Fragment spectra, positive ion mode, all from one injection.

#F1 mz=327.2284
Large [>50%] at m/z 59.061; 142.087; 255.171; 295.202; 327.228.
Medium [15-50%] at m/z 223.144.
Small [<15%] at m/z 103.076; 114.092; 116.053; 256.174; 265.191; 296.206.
Ion formula probably C17H31N2O4+. Retention time: 2.3 min.
Peak assignments: m/z 59.061 C2H7N2+ | m/z 103.076 C5H11O2+ | m/z 114.092 C6H12NO+ | m/z 142.087 C7H12NO2+ | m/z 223.144 C12H19N2O2+ | m/z 255.171 C13H23N2O3+ (loss of C4H8O) | m/z 265.191 C15H25N2O2+ (loss of C2H6O2) | m/z 295.202 C16H27N2O3+ (loss of CH4O) | m/z 327.228 C17H31N2O4+ (precursor)
Chance of each structure for C17H30N2O4 [M+H]+: CC=CC1CC(C(=O)O)NC1C(NC(C)=O)C(C)(CCC)OC 0.21 | COC1CCC(C)(CNC(=O)N2CCC(C)C(C(=O)O)C2)CC1 0.03 | none of these 0.76

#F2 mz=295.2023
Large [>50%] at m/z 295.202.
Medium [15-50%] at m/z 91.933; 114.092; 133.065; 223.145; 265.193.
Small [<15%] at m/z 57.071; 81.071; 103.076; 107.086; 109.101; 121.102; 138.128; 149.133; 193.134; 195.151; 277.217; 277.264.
Neutral losses: CH2O to 265.193. Formula candidates: C16H27N2O3+ 0.51. The first would be C16H26N2O3 as [M+H]+. Assuming C16H27N2O3+: assigned ions: 265.193 C15H25N2O2+, 223.145 C12H19N2O2+, 195.151 C11H19N2O+, 193.134 C11H17N2O+, 149.133 C11H17+, 138.128 C9H16N+, 133.065 C9H9O+, 121.102 C9H13+, 114.092 C6H12NO+, 109.101 C8H13+, 107.086 C8H11+, 103.076 C5H11O2+, 81.071 C6H9+, 57.071 C4H9+. Retention time: 2.3 min.

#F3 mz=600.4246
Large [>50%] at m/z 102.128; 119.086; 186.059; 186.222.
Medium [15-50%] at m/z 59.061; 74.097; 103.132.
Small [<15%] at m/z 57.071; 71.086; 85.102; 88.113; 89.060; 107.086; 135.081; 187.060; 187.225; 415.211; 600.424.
Small ions: 119.086 C9H11+, 107.086 C8H11+, 102.128 C6H16N+, 89.060 C4H9O2+, 88.113 C5H14N+, 85.102 C6H13+, 74.097 C4H12N+, 71.086 C5H11+, 59.061 C2H7N2+, 57.071 C4H9+. Retention time: 2.2 min.

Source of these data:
MS platform: Q-Exactive
Study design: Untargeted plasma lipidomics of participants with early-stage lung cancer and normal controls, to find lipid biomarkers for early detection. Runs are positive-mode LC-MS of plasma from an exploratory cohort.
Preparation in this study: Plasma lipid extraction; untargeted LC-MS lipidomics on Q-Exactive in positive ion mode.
Run details: run type: pooled QC
Data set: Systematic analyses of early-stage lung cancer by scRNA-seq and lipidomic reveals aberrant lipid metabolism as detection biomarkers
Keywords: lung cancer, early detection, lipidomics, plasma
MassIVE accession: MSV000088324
